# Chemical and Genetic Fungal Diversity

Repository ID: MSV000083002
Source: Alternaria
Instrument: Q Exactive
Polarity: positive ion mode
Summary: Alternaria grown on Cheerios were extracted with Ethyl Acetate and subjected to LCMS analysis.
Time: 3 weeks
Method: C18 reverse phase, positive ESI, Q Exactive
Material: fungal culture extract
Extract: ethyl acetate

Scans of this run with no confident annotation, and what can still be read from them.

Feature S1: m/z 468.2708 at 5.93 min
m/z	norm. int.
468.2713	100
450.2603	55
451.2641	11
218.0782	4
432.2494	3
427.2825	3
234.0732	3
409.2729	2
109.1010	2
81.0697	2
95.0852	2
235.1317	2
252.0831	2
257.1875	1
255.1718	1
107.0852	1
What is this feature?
Likely formula C26H39NO5 ([M+Na]+, ion C26H39NNaO5+). Confidence 0.85.
Fragment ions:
468.2713 C26H39NNaO5+ (precursor)
450.2603 C26H37NNaO4+ (H2O lost)
234.0732 C10H13NNaO4+
218.0782 C10H13NNaO3+

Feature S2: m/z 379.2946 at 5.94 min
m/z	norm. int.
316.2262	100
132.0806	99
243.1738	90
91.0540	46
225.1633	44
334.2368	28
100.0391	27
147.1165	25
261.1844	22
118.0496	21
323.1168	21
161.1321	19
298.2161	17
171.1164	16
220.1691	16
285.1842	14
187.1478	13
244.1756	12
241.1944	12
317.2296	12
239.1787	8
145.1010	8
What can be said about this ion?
Ion formula probably C22H39N2O3+. The call may need more than this one scan. Confidence 0.72.
Fragment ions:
334.2368 C20H32NO3+ (C2H7N lost)
316.2262 C20H30NO2+ (C2H9NO lost)
298.2161 C20H28NO+ (C2H11NO2 lost)
261.1844 C17H25O2+
220.1691 C14H22NO+
187.1478 C14H19+
171.1164 C13H15+
161.1321 C12H17+
147.1165 C11H15+
145.1010 C11H13+
132.0806 C9H10N+
118.0496 C4H8NO3+
100.0391 C4H6NO2+
91.0540 C7H7+

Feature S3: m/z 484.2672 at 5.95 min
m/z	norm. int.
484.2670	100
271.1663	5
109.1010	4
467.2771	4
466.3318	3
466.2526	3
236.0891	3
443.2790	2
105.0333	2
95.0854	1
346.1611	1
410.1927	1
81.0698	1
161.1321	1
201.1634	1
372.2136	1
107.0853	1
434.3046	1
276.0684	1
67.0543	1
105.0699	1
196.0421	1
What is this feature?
Likely formula C26H39NO6 ([M+Na]+, ion C26H39NNaO6+). Another ion of the same compound would help confirm this. Confidence 0.84.
Fragment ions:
484.2670 C26H39NNaO6+ (precursor)
410.1927 C22H29NNaO5+ (C4H10O lost)
372.2136 C20H31NNaO4+
346.1611 C17H25NNaO5+
271.1663 C16H24NaO2+
236.0891 C10H15NNaO4+
201.1634 C15H21+
161.1321 C12H17+
109.1010 C8H13+
107.0853 C8H11+
105.0699 C8H9+
105.0333 C7H5O+
95.0854 C7H11+
81.0698 C6H9+
67.0543 C5H7+

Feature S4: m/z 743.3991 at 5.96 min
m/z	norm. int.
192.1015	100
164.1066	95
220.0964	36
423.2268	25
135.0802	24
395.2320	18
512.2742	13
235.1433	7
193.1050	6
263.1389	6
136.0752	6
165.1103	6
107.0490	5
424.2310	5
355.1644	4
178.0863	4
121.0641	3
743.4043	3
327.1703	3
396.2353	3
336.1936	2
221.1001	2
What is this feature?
Ion formula probably C42H55N4O8+. Confidence 0.78.
Fragment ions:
743.4043 C42H55N4O8+ (precursor)
512.2742 C28H38N3O6+
423.2268 C25H31N2O4+
395.2320 C24H31N2O3+
355.1644 C20H23N2O4+
263.1389 C14H19N2O3+
235.1433 C13H19N2O2+
220.0964 C12H14NO3+
192.1015 C11H14NO2+
164.1066 C10H14NO+
136.0752 C8H10NO+
135.0802 C9H11O+
107.0490 C7H7O+

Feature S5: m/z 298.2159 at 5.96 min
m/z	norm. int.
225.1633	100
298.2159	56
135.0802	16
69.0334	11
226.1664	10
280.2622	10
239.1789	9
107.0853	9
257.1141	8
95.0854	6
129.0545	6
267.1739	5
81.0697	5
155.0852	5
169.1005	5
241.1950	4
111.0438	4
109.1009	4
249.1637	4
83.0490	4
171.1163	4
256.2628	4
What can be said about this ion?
Ion formula probably C20H28NO+. Confidence 0.65.
Fragment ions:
298.2159 C20H28NO+ (precursor)
267.1739 C19H23O+ (CH5N lost)
241.1950 C18H25+ (C2H3NO lost)
239.1789 C18H23+ (C2H5NO lost)
225.1633 C17H21+ (C3H7NO lost)
169.1005 C13H13+
155.0852 C12H11+
135.0802 C9H11O+
107.0853 C8H11+
95.0854 C7H11+
81.0697 C6H9+
69.0334 C4H5O+

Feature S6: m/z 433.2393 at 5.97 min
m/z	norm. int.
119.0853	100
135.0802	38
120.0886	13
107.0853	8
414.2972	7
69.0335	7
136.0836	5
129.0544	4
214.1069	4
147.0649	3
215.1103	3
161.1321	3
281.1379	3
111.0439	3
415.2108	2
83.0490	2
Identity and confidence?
Ion formula C24H34NO6+; adduct and structure open. What was isolated is the M+1 isotope of that ion. Confidence 0.90.

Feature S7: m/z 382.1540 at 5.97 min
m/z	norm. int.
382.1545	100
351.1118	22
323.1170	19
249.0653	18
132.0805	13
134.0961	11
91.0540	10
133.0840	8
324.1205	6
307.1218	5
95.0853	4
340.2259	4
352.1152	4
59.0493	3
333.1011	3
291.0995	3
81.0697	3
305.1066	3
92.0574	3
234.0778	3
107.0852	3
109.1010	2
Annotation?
Likely Benzomalvin-A, CN1C(=O)c2ccccc2-n2c(nc3ccccc3c2=O)C1Cc1ccccc1 or a close isomer (C24H19N3O2, [M+H]+). Class: Pyrimidodiazepines. Confidence 0.84.
Possible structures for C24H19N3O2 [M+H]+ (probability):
0.42 Benzomalvin-A, CN1C(=O)c2ccccc2-n2c(nc3ccccc3c2=O)C1Cc1ccccc1
0.58 none of these
Fragment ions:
382.1545 C24H20N3O2+ (precursor)
351.1118 C23H15N2O2+ (CH5N lost)
333.1011 C23H13N2O+ (CH7NO lost)
323.1170 C22H15N2O+ (C2H5NO lost)
307.1218 C22H15N2+ (C2H5NO2 lost)
305.1066 C22H13N2+ (C2H7NO2 lost)
291.0995 C17H13N3O2+•
249.0653 C15H9N2O2+
234.0778 C15H10N2O+•
134.0961 C9H12N+
132.0805 C9H10N+
107.0852 C8H11+
95.0853 C7H11+
91.0540 C7H7+
81.0697 C6H9+
59.0493 C3H7O+

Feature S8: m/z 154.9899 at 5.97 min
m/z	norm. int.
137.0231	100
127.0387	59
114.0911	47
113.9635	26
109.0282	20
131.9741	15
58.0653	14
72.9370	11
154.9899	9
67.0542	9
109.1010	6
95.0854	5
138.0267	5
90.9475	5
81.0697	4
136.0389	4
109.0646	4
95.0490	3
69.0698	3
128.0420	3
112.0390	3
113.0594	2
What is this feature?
Reads as iron adduct ion (FeC4H7N2O+). This scan alone may not settle the call. Confidence 0.91.

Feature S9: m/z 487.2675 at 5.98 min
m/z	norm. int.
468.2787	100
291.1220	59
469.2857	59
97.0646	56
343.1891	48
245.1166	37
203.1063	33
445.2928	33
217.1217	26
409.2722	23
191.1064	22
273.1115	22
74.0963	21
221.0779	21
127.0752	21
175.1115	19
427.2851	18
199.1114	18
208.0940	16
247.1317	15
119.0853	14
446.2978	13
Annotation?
Ion formula probably C28H39O7+. Confidence 0.65.
Fragment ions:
409.2722 C27H37O3+ (CH2O4 lost)
343.1891 C21H27O4+
291.1220 C16H19O5+
273.1115 C16H17O4+
247.1317 C15H19O3+
245.1166 C15H17O3+
217.1217 C14H17O2+
203.1063 C13H15O2+
199.1114 C14H15O+
191.1064 C12H15O2+
175.1115 C12H15O+
127.0752 C7H11O2+
119.0853 C9H11+
97.0646 C6H9O+

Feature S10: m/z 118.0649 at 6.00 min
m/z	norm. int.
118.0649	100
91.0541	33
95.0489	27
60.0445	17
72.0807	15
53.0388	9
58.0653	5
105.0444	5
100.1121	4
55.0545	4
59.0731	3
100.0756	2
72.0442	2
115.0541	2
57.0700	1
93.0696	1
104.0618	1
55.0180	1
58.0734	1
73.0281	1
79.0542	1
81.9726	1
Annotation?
Ion formula probably C8H8N+.

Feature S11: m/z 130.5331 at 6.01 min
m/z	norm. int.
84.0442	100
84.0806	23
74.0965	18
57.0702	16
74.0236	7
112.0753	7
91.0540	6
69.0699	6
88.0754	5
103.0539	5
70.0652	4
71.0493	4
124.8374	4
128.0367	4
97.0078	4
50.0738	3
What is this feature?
Formula: undetermined. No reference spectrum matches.

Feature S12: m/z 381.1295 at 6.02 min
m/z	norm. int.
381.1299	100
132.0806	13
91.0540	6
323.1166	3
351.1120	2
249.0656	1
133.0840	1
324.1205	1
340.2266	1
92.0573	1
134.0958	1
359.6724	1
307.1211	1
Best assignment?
Ion formula probably C20H22NaO6+. This scan alone may not settle the call.

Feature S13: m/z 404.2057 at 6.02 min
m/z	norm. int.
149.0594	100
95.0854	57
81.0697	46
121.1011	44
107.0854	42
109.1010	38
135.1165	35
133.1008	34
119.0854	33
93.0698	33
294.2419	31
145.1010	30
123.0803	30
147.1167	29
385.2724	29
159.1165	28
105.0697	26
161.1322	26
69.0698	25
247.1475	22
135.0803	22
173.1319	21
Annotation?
Likely formula C22H26O6 ([M+NH4]+, ion C22H30NO6+). Confidence 0.84.
Fragment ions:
247.1475 C19H19+
173.1319 C13H17+
161.1322 C12H17+
159.1165 C12H15+
149.0594 C9H9O2+
147.1167 C11H15+
145.1010 C11H13+
135.1165 C10H15+
135.0803 C9H11O+
133.1008 C10H13+
123.0803 C8H11O+
121.1011 C9H13+
119.0854 C9H11+
109.1010 C8H13+
107.0854 C8H11+
105.0697 C8H9+
95.0854 C7H11+
93.0698 C7H9+
81.0697 C6H9+
69.0698 C5H9+

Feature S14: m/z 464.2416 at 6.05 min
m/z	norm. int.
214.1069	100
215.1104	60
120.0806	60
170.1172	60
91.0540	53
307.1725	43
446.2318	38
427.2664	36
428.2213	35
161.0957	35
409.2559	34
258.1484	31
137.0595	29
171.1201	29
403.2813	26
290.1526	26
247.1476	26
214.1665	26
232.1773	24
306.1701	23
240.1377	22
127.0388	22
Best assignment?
Likely formula C28H33NO5 ([M+H]+, ion C28H34NO5+). Confidence 0.85.
Possible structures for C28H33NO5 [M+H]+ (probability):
0.09 CC1=CCC(=O)OC23C(=O)NC(Cc4ccccc4)C2C(C)C2(C)OC2C3C=CCC(C)C1=O
0.03 cytochalasin Z17, CC1=CCC(=O)OC23C(=O)NC(Cc4ccccc4)C2C(C)=C(C)C(O)C3C=CCC(C)C1=O
0.88 none of these
Fragment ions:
446.2318 C28H32NO4+ (H2O lost)
428.2213 C28H30NO3+ (2 H2O lost)
306.1701 C17H24NO4+
290.1526 C20H20NO+
258.1484 C16H20NO2+
247.1476 C19H19+
240.1377 C16H18NO+
214.1069 C10H16NO4+
170.1172 C9H16NO2+
161.0957 C11H13O+
137.0595 C8H9O2+
127.0388 C6H7O3+
120.0806 C8H10N+
91.0540 C7H7+

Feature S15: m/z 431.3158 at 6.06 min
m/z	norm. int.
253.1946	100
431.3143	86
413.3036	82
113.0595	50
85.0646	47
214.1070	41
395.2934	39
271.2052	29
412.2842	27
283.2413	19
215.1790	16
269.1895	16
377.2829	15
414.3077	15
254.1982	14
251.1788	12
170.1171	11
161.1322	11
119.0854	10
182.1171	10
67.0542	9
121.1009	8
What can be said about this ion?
Likely formula C27H42O4 ([M+H]+, ion C27H43O4+). Class: Steroids and steroid derivatives. Confidence 0.81.
Fragment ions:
431.3143 C27H43O4+ (precursor)
413.3036 C27H41O3+ (H2O lost)
395.2934 C27H39O2+ (2 H2O lost)
377.2829 C27H37O+ (3 H2O lost)
283.2413 C21H31+
271.2052 C19H27O+
269.1895 C19H25O+
253.1946 C19H25+
215.1790 C16H23+
161.1322 C12H17+
121.1009 C9H13+
119.0854 C9H11+
113.0595 C6H9O2+
85.0646 C5H9O+
67.0542 C5H7+

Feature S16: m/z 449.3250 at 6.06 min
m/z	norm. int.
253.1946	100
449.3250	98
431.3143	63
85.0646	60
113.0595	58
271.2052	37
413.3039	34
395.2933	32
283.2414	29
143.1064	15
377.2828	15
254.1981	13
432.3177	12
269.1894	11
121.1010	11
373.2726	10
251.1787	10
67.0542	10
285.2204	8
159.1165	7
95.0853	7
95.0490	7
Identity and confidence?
Ion formula probably C27H45O5+. Confidence 0.59.
Fragment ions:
449.3250 C27H45O5+ (precursor)
431.3143 C27H43O4+ (H2O lost)
413.3039 C27H41O3+ (2 H2O lost)
395.2933 C27H39O2+ (3 H2O lost)
377.2828 C27H37O+ (H8O4 lost)
373.2726 C24H37O3+ (C3H8O2 lost)
285.2204 C20H29O+
283.2414 C21H31+
271.2052 C19H27O+
159.1165 C12H15+
143.1064 C8H15O2+
121.1010 C9H13+
113.0595 C6H9O2+
95.0853 C7H11+
95.0490 C6H7O+
85.0646 C5H9O+
67.0542 C5H7+

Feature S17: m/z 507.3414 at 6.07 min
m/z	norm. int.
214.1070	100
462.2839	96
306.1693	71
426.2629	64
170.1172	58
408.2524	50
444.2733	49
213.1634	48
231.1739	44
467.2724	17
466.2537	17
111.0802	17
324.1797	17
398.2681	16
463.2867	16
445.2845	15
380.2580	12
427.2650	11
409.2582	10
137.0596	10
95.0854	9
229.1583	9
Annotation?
Losses from the precursor: C2H7N to 462.2839. Ranked ion formulas (unconfirmed): C28H47N2O6+ 0.65. Assuming C28H47N2O6+: fragments: 462.2839 C26H40NO6+, 444.2733 C26H38NO5+, 426.2629 C26H36NO4+, 408.2524 C26H34NO3+, 398.2681 C25H36NO3+, 380.2580 C25H34NO2+, 324.1797 C17H26NO5+, 306.1693 C17H24NO4+, 231.1739 C16H23O+, 229.1583 C16H21O+, 214.1070 C10H16NO4+, 213.1634 C16H21+, 170.1172 C9H16NO2+, 137.0596 C8H9O2+, 111.0802 C7H11O+, 95.0854 C7H11+. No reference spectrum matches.

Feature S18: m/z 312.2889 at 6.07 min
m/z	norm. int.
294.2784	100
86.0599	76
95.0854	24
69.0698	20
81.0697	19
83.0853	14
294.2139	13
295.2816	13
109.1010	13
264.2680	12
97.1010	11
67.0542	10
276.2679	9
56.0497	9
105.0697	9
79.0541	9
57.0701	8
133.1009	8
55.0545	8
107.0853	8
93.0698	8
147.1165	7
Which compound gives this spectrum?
A weak lead: SPB 19:2;O2, C19H37NO2, [M+H]+. Confidence 0.88.
Fragment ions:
294.2784 C19H36NO+ (H2O lost)
276.2679 C19H34N+ (2 H2O lost)
264.2680 C18H34N+ (CH4O2 lost)
147.1165 C11H15+
133.1009 C10H13+
109.1010 C8H13+
107.0853 C8H11+
105.0697 C8H9+
97.1010 C7H13+
95.0854 C7H11+
93.0698 C7H9+
86.0599 C4H8NO+
83.0853 C6H11+
81.0697 C6H9+
79.0541 C6H7+
69.0698 C5H9+
67.0542 C5H7+
57.0701 C4H9+
56.0497 C3H6N+
55.0545 C4H7+

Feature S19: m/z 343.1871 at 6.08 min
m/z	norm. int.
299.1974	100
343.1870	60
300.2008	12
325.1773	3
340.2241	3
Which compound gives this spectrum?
Likely formula C19H28O4 ([M+Na]+, ion C19H28NaO4+). Confidence 0.78.
Fragment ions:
343.1870 C19H28NaO4+ (precursor)
299.1974 C18H28NaO2+ (CO2 lost)

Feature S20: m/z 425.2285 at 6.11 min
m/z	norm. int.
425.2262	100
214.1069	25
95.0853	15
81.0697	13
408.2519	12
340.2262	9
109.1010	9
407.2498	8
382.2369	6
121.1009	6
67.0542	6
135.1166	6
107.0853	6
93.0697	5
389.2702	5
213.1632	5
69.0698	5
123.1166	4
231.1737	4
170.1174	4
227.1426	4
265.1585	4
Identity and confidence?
Small ions: 170.1174 C9H16NO2+, 135.1166 C10H15+, 123.1166 C9H15+, 121.1009 C9H13+, 109.1010 C8H13+, 107.0853 C8H11+, 95.0853 C7H11+, 93.0697 C7H9+, 81.0697 C6H9+, 69.0698 C5H9+, 67.0542 C5H7+. Formula: undetermined. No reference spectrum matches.

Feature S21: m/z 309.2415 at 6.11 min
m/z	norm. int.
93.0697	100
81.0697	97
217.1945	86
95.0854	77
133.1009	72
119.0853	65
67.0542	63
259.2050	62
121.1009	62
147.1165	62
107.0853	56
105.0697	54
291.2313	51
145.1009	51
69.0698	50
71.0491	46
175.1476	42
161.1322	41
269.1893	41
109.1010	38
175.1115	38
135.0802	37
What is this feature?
Likely formula C19H32O3 ([M+H]+, ion C19H33O3+). Confidence 0.72.
Fragment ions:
291.2313 C19H31O2+ (H2O lost)
259.2050 C18H27O+ (CH6O2 lost)
217.1945 C16H25+ (C3H8O3 lost)
175.1476 C13H19+
161.1322 C12H17+
147.1165 C11H15+
145.1009 C11H13+
135.0802 C9H11O+
133.1009 C10H13+
121.1009 C9H13+
119.0853 C9H11+
109.1010 C8H13+
107.0853 C8H11+
105.0697 C8H9+
95.0854 C7H11+
93.0697 C7H9+
81.0697 C6H9+
71.0491 C4H7O+
69.0698 C5H9+
67.0542 C5H7+

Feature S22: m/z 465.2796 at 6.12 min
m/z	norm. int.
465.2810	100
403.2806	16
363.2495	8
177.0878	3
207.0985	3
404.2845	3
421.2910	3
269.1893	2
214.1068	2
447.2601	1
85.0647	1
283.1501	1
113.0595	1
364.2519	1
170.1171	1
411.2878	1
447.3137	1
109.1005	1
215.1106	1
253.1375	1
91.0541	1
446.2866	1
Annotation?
Likely formula C24H42O7 ([M+Na]+, ion C24H42NaO7+). This scan alone may not settle the call. Confidence 0.74.
Fragment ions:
465.2810 C24H42NaO7+ (precursor)
421.2910 C23H42NaO5+ (CO2 lost)
403.2806 C23H40NaO4+ (CH2O3 lost)
363.2495 C20H36NaO4+
283.1501 C13H24NaO5+
207.0985 C10H16NaO3+
177.0878 C9H14NaO2+
113.0595 C6H9O2+
109.1005 C8H13+
91.0541 C7H7+
85.0647 C5H9O+
